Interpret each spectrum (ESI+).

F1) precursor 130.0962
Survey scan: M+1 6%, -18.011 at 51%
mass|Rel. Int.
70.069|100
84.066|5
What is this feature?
Ion formula C5H12N3O+; adduct and structure open. May be an in-source fragment. Much of the strong signal is not assigned to this ion. Observed at 5.7 min.

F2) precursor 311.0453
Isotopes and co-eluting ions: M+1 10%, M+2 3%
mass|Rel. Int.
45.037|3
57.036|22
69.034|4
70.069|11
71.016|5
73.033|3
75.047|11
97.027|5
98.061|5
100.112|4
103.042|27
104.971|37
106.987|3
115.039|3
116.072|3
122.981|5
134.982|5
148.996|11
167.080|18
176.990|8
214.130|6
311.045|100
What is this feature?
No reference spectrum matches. No confident formula. Losses from the precursor: C6H10O5 to 148.996. By mass alone: 100.112 C6H14N+. Observed at 5.7 min.

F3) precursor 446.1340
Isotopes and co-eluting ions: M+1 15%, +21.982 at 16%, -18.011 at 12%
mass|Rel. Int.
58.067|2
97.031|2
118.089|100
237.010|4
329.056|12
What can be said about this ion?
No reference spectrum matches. Candidate ion formulas, none certain: C24H20N3O6+ (score 0.08, explains 83%). By mass alone: 118.089 C5H12NO2+. Observed at 5.7 min.

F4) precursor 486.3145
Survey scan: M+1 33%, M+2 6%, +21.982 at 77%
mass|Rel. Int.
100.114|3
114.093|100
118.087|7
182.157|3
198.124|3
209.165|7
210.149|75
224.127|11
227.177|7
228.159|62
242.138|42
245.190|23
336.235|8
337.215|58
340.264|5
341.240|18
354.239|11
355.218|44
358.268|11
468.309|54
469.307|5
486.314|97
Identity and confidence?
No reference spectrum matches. No confident formula. Losses from the precursor: H2O to 468.309. By mass alone: 118.087 C5H12NO2+. Observed at 5.7 min.

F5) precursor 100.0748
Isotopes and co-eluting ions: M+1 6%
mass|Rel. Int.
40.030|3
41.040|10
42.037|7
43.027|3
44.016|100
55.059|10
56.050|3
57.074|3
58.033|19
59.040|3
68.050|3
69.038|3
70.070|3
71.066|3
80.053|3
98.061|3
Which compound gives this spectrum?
Ion formula C5H10NO+; adduct and structure open. May be an in-source fragment. Much of the strong signal is not assigned to this ion. Observed at 5.7 min.

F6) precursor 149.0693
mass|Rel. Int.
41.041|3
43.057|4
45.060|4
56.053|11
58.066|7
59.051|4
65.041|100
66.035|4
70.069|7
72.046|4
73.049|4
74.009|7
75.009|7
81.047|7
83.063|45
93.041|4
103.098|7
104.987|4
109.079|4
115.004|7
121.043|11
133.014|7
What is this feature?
Tentative composition C8H9N2O+. May be an in-source fragment. Much of the strong signal is not assigned to this ion. Observed at 5.7 min.

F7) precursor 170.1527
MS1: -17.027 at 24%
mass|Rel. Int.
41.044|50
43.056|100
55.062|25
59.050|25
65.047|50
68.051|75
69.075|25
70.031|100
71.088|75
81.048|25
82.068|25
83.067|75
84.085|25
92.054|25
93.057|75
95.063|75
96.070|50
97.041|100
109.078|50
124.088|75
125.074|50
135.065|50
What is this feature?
Tentative composition C10H20NO+. May be an in-source fragment. Much of the strong signal is not assigned to this ion. Observed at 5.7 min.

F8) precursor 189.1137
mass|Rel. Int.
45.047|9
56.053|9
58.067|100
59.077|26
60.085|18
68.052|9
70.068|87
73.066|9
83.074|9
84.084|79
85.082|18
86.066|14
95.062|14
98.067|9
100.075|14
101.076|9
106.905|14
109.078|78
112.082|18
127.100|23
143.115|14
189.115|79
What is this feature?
Tentative composition C8H15N2O3+. What was isolated is the M+2 isotope of that ion. Observed at 5.7 min.

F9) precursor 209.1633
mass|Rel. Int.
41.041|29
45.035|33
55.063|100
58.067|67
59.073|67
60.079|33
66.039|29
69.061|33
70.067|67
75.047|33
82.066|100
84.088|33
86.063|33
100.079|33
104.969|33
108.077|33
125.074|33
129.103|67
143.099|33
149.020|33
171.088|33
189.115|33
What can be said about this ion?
Tentative composition C12H21N2O+. Another ion of the same compound would help confirm this. Much of the strong signal is not assigned to this ion. Observed at 5.7 min.

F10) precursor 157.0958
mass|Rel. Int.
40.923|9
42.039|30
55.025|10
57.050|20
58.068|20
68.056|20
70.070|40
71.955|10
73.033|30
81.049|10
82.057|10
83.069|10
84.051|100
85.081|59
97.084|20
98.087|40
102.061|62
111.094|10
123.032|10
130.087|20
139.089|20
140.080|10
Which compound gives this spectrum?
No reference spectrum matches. No confident formula. Losses from the precursor: HCN to 130.087. Observed at 5.7 min.

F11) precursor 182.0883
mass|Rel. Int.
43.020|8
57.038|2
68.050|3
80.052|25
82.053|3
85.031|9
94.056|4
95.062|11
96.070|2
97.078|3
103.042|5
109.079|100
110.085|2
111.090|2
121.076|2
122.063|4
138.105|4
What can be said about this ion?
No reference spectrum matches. No confident formula. Observed at 5.7 min.

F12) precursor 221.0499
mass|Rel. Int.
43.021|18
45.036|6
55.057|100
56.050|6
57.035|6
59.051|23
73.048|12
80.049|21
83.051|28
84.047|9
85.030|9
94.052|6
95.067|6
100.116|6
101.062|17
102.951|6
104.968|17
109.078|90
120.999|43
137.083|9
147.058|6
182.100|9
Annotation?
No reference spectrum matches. No confident formula. By mass alone: 109.078 C6H9N2+, 101.062 C5H9O2+, 85.030 C4H5O2+, 83.051 C5H7O+, 59.051 C3H7O+, 57.035 C3H5O+, 56.050 C3H6N+. Observed at 5.7 min.

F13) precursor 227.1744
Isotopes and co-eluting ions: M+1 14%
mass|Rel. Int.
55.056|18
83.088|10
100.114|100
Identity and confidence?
Ion formula C12H23N2O2+; adduct and structure open. A better scan would help confirm this. Much of the strong signal is not assigned to this ion. Observed at 5.7 min.

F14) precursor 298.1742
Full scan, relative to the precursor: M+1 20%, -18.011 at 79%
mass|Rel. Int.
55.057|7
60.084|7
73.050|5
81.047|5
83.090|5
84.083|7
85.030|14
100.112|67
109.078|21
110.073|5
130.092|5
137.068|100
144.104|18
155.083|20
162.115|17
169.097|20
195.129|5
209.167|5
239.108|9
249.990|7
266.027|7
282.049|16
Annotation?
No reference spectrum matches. Candidate ion formulas, none certain: C14H24N3O4+ (score 0.26, explains 68%). By mass alone: 100.112 C6H14N+, 85.030 C4H5O2+, 84.083 C5H10N+. Observed at 5.7 min.

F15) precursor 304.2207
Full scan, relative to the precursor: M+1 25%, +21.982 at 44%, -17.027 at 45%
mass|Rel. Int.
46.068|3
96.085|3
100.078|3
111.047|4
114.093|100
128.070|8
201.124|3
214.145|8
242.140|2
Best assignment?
Tentative composition C14H30N3O4+. Confidence 0.54. Observed at 5.7 min.
Annotated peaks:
  114.093 = C6H12NO+
  128.070 = C6H10NO2+
  214.145 = C11H20NO3+ (loss of C3H10N2O)

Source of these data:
Source: Haliotis discus hannai
Mass spectrometer: ABI Sciex 5600 TripleTOF
Acclimation: 30 °C for 62 days
Material: hepatopancreas
Method: positive ion mode, HILIC
Treatment: 31 °C acute heat for 3 hours
This injection: chromatography: HILIC; Acquity UPLC BEH Amide (100 x 2.1mm, 1.7µm); heat exposure: group H exposure to 31°C for 3hours
Study: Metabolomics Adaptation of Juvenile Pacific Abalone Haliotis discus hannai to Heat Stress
